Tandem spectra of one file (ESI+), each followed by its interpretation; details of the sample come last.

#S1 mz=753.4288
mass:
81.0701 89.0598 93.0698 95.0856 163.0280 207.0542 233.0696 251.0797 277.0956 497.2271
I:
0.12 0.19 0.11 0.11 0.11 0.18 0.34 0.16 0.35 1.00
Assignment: By mass alone: 95.0856 C7H11+, 93.0698 C7H9+, 89.0598 C4H9O2+, 81.0701 C6H9+. Possible markers: 89.0598 (polyethylene glycol unit). RT 439 s.

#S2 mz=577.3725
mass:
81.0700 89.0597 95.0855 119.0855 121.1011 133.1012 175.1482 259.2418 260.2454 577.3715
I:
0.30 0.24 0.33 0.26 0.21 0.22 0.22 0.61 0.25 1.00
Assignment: Ion C31H54NaO8+, likely [M+Na]+ of C31H54O8; structure open. Another ion of the same compound would help confirm this. (p = 0.72). RT 446 s.
Assigned peaks: 81.0700 C6H9+; 95.0855 C7H11+; 119.0855 C9H11+; 121.1011 C9H13+; 175.1482 C13H19+; 259.2418 C19H31+; 577.3715 precursor

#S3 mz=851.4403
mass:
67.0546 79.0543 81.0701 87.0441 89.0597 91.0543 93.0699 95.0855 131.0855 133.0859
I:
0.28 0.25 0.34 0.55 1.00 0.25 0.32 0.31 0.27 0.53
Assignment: By mass alone: 131.0855 C10H11+, 95.0855 C7H11+, 93.0699 C7H9+, 91.0543 C7H7+, 89.0597 C4H9O2+, 87.0441 C4H7O2+, 81.0701 C6H9+, 79.0543 C6H7+, 67.0546 C5H7+. Possible markers: 91.0543 (benzyl or tropylium), 89.0597 (polyethylene glycol unit). RT 450 s.

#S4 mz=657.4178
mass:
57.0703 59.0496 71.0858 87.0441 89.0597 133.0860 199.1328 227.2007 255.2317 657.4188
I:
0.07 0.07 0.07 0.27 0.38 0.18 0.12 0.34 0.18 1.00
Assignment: Ion C33H62NaO11+, likely [M+Na]+ of C33H62O11; structure open. Class: Fatty Acyls. Another ion of the same compound would help confirm this. (p = 0.86). RT 450 s.
Assigned peaks: 57.0703 C4H9+; 59.0496 C3H7O+; 71.0858 C5H11+; 87.0441 C4H7O2+; 89.0597 C4H9O2+; 199.1328 C11H19O3+; 227.2007 C14H27O2+; 255.2317 C16H31O2+; 657.4188 precursor

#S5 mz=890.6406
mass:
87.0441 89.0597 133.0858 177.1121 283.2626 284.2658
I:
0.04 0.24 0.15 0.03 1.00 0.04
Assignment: Likely CCCCCCCCCCCCCCCC(=O)OCCOCCOCCOCCOCCOCCOCCOCCOCCOCCOCCOCCOCCOCCO or a close isomer (C44H88O16, [M+NH4]+). (p = 0.73). RT 472 s.
Ranked candidates for C44H88O16 [M+NH4]+: CCCCCCCCCCCCCCCC(=O)OCCOCCOCCOCCOCCOCCOCCOCCOCCOCCOCCOCCOCCOCCO, p=73%; none of these, p=27%
Assigned peaks: 89.0597 C4H9O2+; 283.2626 C18H35O2+

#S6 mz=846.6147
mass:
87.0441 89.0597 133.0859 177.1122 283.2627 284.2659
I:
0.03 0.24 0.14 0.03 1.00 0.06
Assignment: [M+NH4]+ of C42H84O15; a weak lead is CCCCCCCCCCCCCCCC(=O)OCCOCCOCCOCCOCCOCCOCCOCCOCCOCCOCCOCCOCCO or something close to it. Class: Fatty Acyls. (p = 0.57). RT 473 s.
Ranked candidates for C42H84O15 [M+NH4]+: CCCCCCCCCCCCCCCC(=O)OCCOCCOCCOCCOCCOCCOCCOCCOCCOCCOCCOCCOCCO, p=57%; none of these, p=43%
Assigned peaks: 89.0597 C4H9O2+; 283.2627 C18H35O2+

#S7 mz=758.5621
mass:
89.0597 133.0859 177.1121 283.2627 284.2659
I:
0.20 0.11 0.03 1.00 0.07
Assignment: [M+NH4]+ of C38H76O13; a weak lead is CCCCCCCCCCCCCCCC(=O)OCCOCCOCCOCCOCCOCCOCCOCCOCCOCCOCCO or something close to it. Class: Fatty Acyls. (p = 0.52). RT 476 s.
Ranked candidates for C38H76O13 [M+NH4]+: CCCCCCCCCCCCCCCC(=O)OCCOCCOCCOCCOCCOCCOCCOCCOCCOCCOCCO, p=42%; none of these, p=58%
Assigned peaks: 89.0597 C4H9O2+; 283.2627 C18H35O2+

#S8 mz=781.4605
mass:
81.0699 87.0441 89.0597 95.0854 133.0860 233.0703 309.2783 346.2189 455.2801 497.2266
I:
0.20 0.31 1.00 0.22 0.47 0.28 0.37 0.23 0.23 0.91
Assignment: By mass alone: 95.0854 C7H11+, 89.0597 C4H9O2+, 87.0441 C4H7O2+, 81.0699 C6H9+. Possible markers: 89.0597 (polyethylene glycol unit). RT 479 s.

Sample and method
Instrument: Q Exactive
Study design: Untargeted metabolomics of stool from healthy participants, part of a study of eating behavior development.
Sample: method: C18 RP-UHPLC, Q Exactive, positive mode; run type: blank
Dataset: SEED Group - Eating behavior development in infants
